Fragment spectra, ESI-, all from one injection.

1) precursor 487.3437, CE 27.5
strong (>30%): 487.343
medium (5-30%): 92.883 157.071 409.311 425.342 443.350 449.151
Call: Ion formula C30H47O5-; adduct and structure open.

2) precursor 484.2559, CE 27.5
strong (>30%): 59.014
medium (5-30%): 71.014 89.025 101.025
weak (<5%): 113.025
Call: Fragments with one fitting formula: 101.025 C4H5O3-, 89.025 C3H5O3-, 71.014 C3H3O2-, 59.014 C2H3O2-.

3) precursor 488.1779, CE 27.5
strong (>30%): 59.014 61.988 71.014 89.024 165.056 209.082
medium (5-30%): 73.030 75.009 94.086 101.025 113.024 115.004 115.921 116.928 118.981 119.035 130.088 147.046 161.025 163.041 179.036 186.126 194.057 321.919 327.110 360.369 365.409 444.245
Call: Fragments with one fitting formula: 130.088 C6H12NO2-, 119.035 C4H7O4-, 115.004 C4H3O4-, 113.024 C5H5O3-, 101.025 C4H5O3-, 89.024 C3H5O3-, 75.009 C2H3O3-, 73.030 C3H5O2-, 71.014 C3H3O2-, 59.014 C2H3O2-. Often a marker: 89.024 (lactate); isomers are possible.

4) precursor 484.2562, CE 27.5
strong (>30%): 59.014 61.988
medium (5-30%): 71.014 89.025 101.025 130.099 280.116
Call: Fragments with one fitting formula: 130.099 C5H12N3O-, 101.025 C4H5O3-, 89.025 C3H5O3-, 71.014 C3H3O2-, 59.014 C2H3O2-. Often a marker: 89.025 (lactate); isomers are possible.

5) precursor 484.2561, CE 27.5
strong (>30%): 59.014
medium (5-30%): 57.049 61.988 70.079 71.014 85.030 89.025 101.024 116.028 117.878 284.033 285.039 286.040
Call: Fragments with one fitting formula: 89.025 C3H5O3-, 85.030 C4H5O2-, 71.014 C3H3O2-, 59.014 C2H3O2-.

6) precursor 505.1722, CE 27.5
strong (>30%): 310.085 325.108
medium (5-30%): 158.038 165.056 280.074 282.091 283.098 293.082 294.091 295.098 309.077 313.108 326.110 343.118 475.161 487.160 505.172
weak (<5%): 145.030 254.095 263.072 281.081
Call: [M-H]- of C25H30O11; a weak lead is COc1cc(C2Oc3c(OC4OC(CO)C(O)C(O)C4O)cc(C=CCO)cc3C2CO)ccc1O or something close to it. Likely class: 2-arylbenzofuran flavonoids. Estimated probability 0.51.
Fragment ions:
  m/z 145.030 C9H5O2-
  m/z 158.038 C10H6O2-•
  m/z 165.056 C9H9O3-
  m/z 263.072 C17H11O3-
  m/z 280.074 C17H12O4-•
  m/z 283.098 C17H15O4-
  m/z 293.082 C18H13O4-
  m/z 294.091 C18H14O4-•
  m/z 295.098 C18H15O4-
  m/z 309.077 C18H13O5-
  m/z 310.085 C18H14O5-•
  m/z 313.108 C18H17O5-
  m/z 325.108 C19H17O5-
  m/z 475.161 C24H27O10-
  m/z 505.172 C25H29O11- precursor

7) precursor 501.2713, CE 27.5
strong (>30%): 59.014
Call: Fragments with one fitting formula: 59.014 C2H3O2-. Ranked ion formulas (unconfirmed): C25H41O10- 0.88. Top candidate: [M-H]- of C25H42O10.

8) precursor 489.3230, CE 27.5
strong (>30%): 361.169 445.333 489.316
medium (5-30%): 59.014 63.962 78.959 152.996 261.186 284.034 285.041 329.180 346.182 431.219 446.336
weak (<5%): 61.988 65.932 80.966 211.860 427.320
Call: Precursor loses CO2 to 445.333. Fragments with one fitting formula: 59.014 C2H3O2-.

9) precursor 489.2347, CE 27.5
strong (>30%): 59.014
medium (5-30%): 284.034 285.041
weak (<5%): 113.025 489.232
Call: Tentative composition C23H37O11-. Estimated probability 0.51.
Fragment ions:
  m/z 59.014 C2H3O2-
  m/z 113.025 C5H5O3-
  m/z 489.232 C23H37O11- precursor

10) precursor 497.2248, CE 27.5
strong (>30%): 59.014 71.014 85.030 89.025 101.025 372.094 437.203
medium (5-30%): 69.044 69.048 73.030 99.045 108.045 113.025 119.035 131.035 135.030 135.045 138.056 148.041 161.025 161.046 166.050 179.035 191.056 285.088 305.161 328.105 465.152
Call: Ion C21H37O13-, likely [M+CH3COO]- of C19H34O11; structure open. Estimated probability 0.71.
Fragment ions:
  m/z 59.014 C2H3O2-
  m/z 71.014 C3H3O2-
  m/z 73.030 C3H5O2-
  m/z 85.030 C4H5O2-
  m/z 89.025 C3H5O3-
  m/z 99.045 C5H7O2-
  m/z 101.025 C4H5O3-
  m/z 113.025 C5H5O3-
  m/z 119.035 C4H7O4-
  m/z 131.035 C5H7O4-
  m/z 135.030 C4H7O5-
  m/z 135.045 C8H7O2-
  m/z 161.025 C9H5O3-
  m/z 161.046 C6H9O5-
  m/z 179.035 C9H7O4-
  m/z 191.056 C7H11O6-
  m/z 305.161 C14H25O7-
  m/z 437.203 C19H33O11-

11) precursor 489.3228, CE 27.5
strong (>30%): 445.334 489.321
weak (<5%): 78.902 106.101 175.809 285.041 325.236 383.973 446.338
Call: Tentative composition C29H45O6-. Estimated probability 0.74.
Fragment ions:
  m/z 445.334 C28H45O4-
  m/z 489.321 C29H45O6- precursor

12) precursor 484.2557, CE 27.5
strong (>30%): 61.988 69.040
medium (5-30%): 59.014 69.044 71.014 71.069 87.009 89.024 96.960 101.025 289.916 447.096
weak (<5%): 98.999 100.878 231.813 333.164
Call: Tentative composition C24H38NO9-. Estimated probability 0.79.
Fragment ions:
  m/z 59.014 C2H3O2-
  m/z 71.014 C3H3O2-
  m/z 87.009 C3H3O3-
  m/z 89.024 C3H5O3-
  m/z 101.025 C4H5O3-

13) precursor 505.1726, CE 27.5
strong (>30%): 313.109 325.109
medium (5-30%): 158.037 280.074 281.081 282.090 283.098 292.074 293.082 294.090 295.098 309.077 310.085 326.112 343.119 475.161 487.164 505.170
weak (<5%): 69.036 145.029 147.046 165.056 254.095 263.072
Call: [M-H]- of C25H30O11; a weak lead is COc1cc(C2Oc3c(OC4OC(CO)C(O)C(O)C4O)cc(C=CCO)cc3C2CO)ccc1O or something close to it. Likely class: 2-arylbenzofuran flavonoids. Estimated probability 0.51.
Fragment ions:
  m/z 145.029 C9H5O2-
  m/z 147.046 C9H7O2-
  m/z 158.037 C10H6O2-•
  m/z 165.056 C9H9O3-
  m/z 263.072 C17H11O3-
  m/z 280.074 C17H12O4-•
  m/z 283.098 C17H15O4-
  m/z 293.082 C18H13O4-
  m/z 294.090 C18H14O4-•
  m/z 295.098 C18H15O4-
  m/z 309.077 C18H13O5-
  m/z 310.085 C18H14O5-•
  m/z 313.109 C18H17O5-
  m/z 325.109 C19H17O5-
  m/z 343.119 C19H19O6-
  m/z 475.161 C24H27O10-
  m/z 487.164 C25H27O10-
  m/z 505.170 C25H29O11- precursor

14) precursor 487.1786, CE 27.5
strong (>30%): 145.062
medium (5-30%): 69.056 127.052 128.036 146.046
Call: Ranked ion formulas (unconfirmed): C17H31N2O14- 0.52. If C17H31N2O14-: main product ions: 146.046 C5H8NO4-, 145.062 C5H9N2O3-, 128.036 C5H6NO3-, 127.052 C5H7N2O2-.

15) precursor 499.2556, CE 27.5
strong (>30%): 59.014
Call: Fragments with one fitting formula: 59.014 C2H3O2-. Ranked ion formulas (unconfirmed): C25H39O10- 0.90.

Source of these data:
Study organism: Platycodon grandiflorus
Instrument: Q Exactive
Title: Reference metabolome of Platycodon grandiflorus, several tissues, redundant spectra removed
